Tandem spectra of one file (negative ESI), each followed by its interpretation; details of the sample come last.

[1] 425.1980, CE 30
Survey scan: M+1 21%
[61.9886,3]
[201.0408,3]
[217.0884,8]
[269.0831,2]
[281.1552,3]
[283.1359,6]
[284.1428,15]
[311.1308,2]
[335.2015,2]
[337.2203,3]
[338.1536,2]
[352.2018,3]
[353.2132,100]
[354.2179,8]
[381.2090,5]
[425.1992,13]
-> Ion formula probably C25H29O6-. tR 315 s.

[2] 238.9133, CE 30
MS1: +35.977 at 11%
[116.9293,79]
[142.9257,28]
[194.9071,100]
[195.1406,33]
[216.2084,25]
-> Reads as inorganic or metal-containing ion. tR 317 s.

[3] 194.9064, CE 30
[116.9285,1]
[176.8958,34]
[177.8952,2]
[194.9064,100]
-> Reads as inorganic or metal-containing ion. tR 317 s.

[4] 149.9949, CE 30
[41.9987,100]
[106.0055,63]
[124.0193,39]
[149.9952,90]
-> Ion formula C5N3O3-; adduct and structure open. tR 314 s.

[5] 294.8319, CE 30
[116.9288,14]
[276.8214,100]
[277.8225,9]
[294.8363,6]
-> Reads as inorganic or metal-containing ion. tR 317 s.

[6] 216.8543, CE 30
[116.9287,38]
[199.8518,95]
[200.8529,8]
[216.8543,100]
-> Reads as inorganic or metal-containing ion. tR 317 s.

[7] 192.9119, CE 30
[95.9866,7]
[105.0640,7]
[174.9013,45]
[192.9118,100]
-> Reads as inorganic or metal-containing ion. A better scan would help confirm this. tR 315 s.

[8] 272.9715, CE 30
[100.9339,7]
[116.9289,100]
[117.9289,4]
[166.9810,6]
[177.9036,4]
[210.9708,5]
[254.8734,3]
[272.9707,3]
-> Reads as inorganic or metal-containing ion. The spectrum may be mixed. tR 314 s.

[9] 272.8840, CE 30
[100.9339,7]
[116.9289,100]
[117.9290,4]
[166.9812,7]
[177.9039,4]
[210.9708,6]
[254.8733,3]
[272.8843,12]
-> Reads as inorganic or metal-containing ion. The spectrum may be mixed. tR 317 s.

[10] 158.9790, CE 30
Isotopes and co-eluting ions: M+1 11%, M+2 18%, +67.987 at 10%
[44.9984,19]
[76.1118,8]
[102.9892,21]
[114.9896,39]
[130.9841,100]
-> Reads as magnesium adduct ion (MgC3H3O6-). tR 317 s.

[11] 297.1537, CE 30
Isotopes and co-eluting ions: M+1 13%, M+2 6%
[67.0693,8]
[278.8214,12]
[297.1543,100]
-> Ion formula probably C16H25O3S-. A better scan would help confirm this. tR 315 s.

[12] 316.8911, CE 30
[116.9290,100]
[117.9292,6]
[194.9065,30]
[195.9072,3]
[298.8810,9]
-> Reads as inorganic or metal-containing ion. tR 314 s.

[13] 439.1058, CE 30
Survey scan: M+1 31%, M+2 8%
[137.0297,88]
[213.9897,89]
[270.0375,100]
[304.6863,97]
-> Ion formula probably C23H20ClN2O5-. A better scan would help confirm this. tR 315 s.

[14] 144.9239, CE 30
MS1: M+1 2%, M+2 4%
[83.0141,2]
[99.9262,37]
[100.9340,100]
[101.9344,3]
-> Reads as inorganic or metal-containing ion. tR 316 s.

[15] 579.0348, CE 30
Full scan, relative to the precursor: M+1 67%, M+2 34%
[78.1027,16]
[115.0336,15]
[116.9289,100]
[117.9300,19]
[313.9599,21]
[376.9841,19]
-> Reads as inorganic or metal-containing ion. tR 314 s.

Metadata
MS platform: Thermo Orbitrap Exploris 120
Sample metadata: material: sterilized milk culture; group: thermophile; treatment: thermophilic isolate inoculated, 55 C for 48 hours; strain: isolate FR1; method: negative ion mode; chromatography: Reversed phase; ACQUITY UPLC HSS T3 (150 x 2.1mm,1.8um)
Project: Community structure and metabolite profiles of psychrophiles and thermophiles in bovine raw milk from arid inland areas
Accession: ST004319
